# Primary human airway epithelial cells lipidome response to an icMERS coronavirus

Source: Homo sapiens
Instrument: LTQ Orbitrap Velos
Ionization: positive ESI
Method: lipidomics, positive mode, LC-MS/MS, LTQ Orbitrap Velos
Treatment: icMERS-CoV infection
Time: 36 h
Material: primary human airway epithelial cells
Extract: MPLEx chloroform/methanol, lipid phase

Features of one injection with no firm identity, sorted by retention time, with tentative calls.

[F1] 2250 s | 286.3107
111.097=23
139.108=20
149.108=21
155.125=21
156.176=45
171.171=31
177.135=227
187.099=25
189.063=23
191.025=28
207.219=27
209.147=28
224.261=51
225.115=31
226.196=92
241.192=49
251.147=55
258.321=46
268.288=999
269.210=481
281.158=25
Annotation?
Ion formula probably C18H40NO+. Some main peaks are unassigned, so the spectrum may be mixed.

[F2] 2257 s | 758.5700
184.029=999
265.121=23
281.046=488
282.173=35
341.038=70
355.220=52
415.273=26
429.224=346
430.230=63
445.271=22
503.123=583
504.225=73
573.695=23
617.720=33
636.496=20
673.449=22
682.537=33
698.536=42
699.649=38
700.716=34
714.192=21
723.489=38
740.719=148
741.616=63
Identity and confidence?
Ion formula probably C42H81NO8P+.

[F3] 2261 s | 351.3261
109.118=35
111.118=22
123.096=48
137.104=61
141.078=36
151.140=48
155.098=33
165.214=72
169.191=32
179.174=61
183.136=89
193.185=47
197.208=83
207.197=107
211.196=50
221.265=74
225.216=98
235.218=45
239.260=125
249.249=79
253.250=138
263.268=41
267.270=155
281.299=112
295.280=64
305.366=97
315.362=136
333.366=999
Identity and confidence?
Composition C23H43O2+; not identified further. A better scan would help confirm this. Some main peaks are unassigned, so the spectrum may be mixed.
